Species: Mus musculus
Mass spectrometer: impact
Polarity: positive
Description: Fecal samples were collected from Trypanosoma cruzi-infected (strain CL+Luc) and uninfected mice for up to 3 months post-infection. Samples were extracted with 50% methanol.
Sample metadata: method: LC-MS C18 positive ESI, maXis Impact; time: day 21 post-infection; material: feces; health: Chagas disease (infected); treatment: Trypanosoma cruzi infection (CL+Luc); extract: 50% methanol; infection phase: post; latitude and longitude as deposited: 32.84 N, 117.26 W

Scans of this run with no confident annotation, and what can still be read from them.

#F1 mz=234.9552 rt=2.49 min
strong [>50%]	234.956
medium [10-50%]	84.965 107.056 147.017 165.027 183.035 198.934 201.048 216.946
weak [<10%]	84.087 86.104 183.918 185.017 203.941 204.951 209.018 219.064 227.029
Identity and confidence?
Reads as inorganic or metal-containing ion. This scan alone may not settle the call.

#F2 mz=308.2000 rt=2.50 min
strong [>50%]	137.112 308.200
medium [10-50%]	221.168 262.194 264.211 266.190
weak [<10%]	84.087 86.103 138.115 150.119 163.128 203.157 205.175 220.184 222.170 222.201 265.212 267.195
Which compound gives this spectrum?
Best ion formula, uncertain: C16H26N3O3+. This scan alone may not settle the call.

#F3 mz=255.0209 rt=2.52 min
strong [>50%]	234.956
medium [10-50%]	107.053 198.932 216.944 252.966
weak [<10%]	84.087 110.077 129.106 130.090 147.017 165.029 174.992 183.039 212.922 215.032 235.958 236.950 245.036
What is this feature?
Reads as inorganic or metal-containing ion.

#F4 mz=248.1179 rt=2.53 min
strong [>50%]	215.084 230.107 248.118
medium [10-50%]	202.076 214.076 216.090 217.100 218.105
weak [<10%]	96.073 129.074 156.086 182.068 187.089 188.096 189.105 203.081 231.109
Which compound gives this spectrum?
Precursor loses H2O to 230.107, C2H6O to 202.076. Formula: undetermined. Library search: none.

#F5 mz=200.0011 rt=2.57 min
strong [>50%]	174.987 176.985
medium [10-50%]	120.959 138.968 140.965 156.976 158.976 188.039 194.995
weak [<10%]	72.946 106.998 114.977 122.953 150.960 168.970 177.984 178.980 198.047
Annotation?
Reads as inorganic or metal-containing ion.

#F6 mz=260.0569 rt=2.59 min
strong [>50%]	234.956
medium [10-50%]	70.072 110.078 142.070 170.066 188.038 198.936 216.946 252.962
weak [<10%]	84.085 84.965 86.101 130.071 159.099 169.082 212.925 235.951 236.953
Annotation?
Probably not a sample metabolite as such: iron adduct ion, FeC7H19NO4Na+.

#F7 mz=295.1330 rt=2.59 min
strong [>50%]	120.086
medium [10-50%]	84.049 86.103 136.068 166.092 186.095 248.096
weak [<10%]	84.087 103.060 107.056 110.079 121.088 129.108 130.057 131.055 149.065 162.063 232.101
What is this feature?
Best ion formula, uncertain: C14H19N2O5+. This scan alone may not settle the call.

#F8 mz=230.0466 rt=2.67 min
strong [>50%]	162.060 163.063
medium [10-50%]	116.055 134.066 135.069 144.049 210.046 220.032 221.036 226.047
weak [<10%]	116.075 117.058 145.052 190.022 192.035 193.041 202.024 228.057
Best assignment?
Best ion formula, uncertain: C7H13NNaO4S+. This ion alone may not settle the call. Some main peaks are unassigned, so the spectrum may be mixed.

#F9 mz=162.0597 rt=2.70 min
strong [>50%]	116.055 [C5H10NS+ (loss of CH2O2)] 144.050 [C6H10NOS+ (loss of H2O)]
medium [10-50%]	89.044 107.054 [C4H11OS+ (loss of C2HNO)] 134.065 [C5H12NOS+ (loss of CO)] 162.060 [precursor]
weak [<10%]	79.060 90.045 91.061 95.055 105.051 106.070 [C4H12NS+ (loss of C2O2)] 117.041 117.060 133.058 135.067 145.056
Annotation?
Likely formula C6H11NO2S ([M+H]+, ion C6H12NO2S+). This scan alone may not settle the call.

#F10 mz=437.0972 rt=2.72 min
strong [>50%]	230.046 [C12H8NO4+]
medium [10-50%]	162.060 231.049 282.032
weak [<10%]	163.062 190.055 208.064 246.010 256.053 264.021 283.035 300.043 365.074 411.080
Which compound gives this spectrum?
Best ion formula, uncertain: C20H18N2NaO8+.

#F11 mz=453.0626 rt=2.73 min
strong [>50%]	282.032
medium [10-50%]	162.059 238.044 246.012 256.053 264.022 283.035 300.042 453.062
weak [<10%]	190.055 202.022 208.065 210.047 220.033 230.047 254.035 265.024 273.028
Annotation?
Tentative formulas, best first: C18H17N2O10S+ (98% of fragment height). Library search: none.

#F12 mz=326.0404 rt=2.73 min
strong [>50%]	233.040 246.048 261.035 279.999 308.030 [C11H10N5O2S2+ (loss of H2O)]
medium [10-50%]	162.060 232.033 234.043 252.004 260.028 262.042 264.004 265.012 279.027 282.033 295.023 326.040 [precursor]
weak [<10%]	281.002
What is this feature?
Likely Urothion, CSc1c(C(O)CO)sc2nc3nc(N)[nH]c(=O)c3nc12 (C11H11N5O3S2, [M+H]+).
Candidates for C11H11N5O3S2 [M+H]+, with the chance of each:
- 0.80 Urothion, CSc1c(C(O)CO)sc2nc3nc(N)[nH]c(=O)c3nc12
- 0.20 something else

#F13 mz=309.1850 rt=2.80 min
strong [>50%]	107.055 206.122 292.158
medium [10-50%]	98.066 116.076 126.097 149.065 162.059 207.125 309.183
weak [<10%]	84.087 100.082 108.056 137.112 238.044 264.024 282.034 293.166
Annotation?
Best ion formula, uncertain: C16H25N2O4+. This scan alone may not settle the call. Some main peaks are unassigned, so the spectrum may be mixed.

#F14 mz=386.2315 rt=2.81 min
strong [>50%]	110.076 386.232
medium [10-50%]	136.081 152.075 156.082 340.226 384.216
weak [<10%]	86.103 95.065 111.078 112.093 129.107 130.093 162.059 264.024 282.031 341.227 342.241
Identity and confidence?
Best ion formula, uncertain: C18H32N3O6+. This scan alone may not settle the call.

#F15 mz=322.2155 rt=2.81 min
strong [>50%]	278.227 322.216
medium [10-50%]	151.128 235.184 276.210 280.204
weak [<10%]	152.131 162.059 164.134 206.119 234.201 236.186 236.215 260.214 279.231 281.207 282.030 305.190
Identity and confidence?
Precursor loses C2H2O to 280.204, CO2 to 278.227, CH2O2 to 276.210. Formula: undetermined. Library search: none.

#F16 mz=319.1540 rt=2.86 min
strong [>50%]	277.133 [C13H17N4O3+ (loss of CH2N2)]
medium [10-50%]	231.081 259.123 278.136 284.118 [C14H14N5O2+ (loss of H2O + NH3)] 302.128 [C14H16N5O3+ (loss of NH3)] 319.150 [precursor]
weak [<10%]	132.050 140.087 150.060 151.066 151.127 187.089 [C11H11N2O+] 230.096 232.082 233.144 257.109 303.131
Identity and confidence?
Best ion formula, uncertain: C14H19N6O3+. This scan alone may not settle the call.

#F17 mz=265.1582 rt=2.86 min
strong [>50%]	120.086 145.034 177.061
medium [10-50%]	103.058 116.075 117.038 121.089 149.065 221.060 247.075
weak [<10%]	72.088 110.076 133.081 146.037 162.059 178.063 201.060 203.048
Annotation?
Likely formula C14H20N2O3 ([M+H]+, ion C14H21N2O3+). Some main peaks are unassigned, so the spectrum may be mixed.

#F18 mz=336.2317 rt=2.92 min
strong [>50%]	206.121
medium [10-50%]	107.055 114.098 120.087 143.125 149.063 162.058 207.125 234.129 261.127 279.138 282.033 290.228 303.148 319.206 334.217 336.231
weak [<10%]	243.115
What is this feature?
Best ion formula, uncertain: C18H30N3O3+. Some main peaks are unassigned, so the spectrum may be mixed.

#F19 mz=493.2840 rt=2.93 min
strong [>50%]	493.285 [precursor]
medium [10-50%]	129.144 155.122 240.173 251.072 [C16H11O3+] 265.089 [C17H13O3+] 464.253 [C27H34N3O4+ (loss of CH3N)] 476.254 [C28H34N3O4+ (loss of NH3)]
weak [<10%]	98.100 112.117 136.081 162.061 198.164 212.179 229.205 [C11H25N4O+] 238.160 [C17H20N+] 348.130 407.129
Which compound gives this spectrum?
Tentatively O=C1C2c3cc(ccc3OC2c2ccc(O)cc2)C2CC(O)=NCCCN1CCCCNCCCN2 or a related isomer (C28H36N4O4, [M+H]+).
Candidates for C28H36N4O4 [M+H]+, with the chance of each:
- 0.42 O=C1C2c3cc(ccc3OC2c2ccc(O)cc2)C2CC(O)=NCCCN1CCCCNCCCN2
- 0.13 O=C1CC2NCCCNCCCCN(CCCN1)C(=O)C1c3c(cccc32)OC1c1ccc(O)cc1
- 0.06 O=C1CC2NCCCNCCCCN(CCCN1)C(=O)C=Cc1ccc(O)c(c1)Oc1ccc2cc1
- 0.39 something else

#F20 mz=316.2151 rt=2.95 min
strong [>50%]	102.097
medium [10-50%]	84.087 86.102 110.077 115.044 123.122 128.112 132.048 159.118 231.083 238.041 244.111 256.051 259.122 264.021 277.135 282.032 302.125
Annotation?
Best ion formula, uncertain: C16H30NO5+. This scan alone may not settle the call. Some main peaks are unassigned, so the spectrum may be mixed.

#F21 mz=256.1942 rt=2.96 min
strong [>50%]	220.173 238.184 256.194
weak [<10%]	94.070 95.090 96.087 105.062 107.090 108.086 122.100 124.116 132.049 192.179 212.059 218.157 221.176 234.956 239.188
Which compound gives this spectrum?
Best ion formula, uncertain: C14H26NO3+. This scan alone may not settle the call.

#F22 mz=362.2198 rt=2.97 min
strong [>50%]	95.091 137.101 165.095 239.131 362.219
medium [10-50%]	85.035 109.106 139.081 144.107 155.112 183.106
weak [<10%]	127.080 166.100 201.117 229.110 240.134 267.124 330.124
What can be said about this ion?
Best ion formula, uncertain: C17H32NO7+. Some main peaks are unassigned, so the spectrum may be mixed.

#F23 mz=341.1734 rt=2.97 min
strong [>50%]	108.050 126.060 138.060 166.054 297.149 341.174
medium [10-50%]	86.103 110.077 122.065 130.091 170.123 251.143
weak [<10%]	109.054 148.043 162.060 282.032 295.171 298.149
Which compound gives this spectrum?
Reads as metal adduct ion.

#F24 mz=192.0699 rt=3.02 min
strong [>50%]	128.055 [C6H10NS+ (loss of CH2O2 + H2O)] 146.065 [C6H12NOS+ (loss of CH2O2)]
medium [10-50%]	132.049 [C5H10NOS+ (loss of C2H4O2)]
weak [<10%]	91.060 118.070 [C5H12NS+ (loss of C2H2O3)] 129.055 147.069
Which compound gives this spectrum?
Tentatively N-acetyl-dl-methionine, CSCCC(NC(C)=O)C(=O)O (C7H13NO3S, [M+H]+). Class: Carboxylic acids and derivatives.
Candidates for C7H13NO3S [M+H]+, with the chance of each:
- 0.52 N-acetyl-dl-methionine, CSCCC(NC(C)=O)C(=O)O
- 0.05 CC(=O)CNC(CCS)C(=O)O
- 0.43 something else

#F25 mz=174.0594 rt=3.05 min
strong [>50%]	128.055 [C6H10NS+ (loss of CH2O2)] 146.064 [C6H12NOS+ (loss of CO)]
medium [10-50%]	129.058 132.049 [C5H10NOS+ (loss of C2H2O)]
weak [<10%]	91.060 101.045 104.055 105.048 116.060 117.063 118.069 [C5H12NS+ (loss of C2O2)] 130.049 147.070
What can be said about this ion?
Best ion formula, uncertain: C7H12NO2S+.
Candidates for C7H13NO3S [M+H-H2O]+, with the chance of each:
- 0.21 N-acetyl-dl-methionine, CSCCC(NC(C)=O)C(=O)O
- 0.79 something else
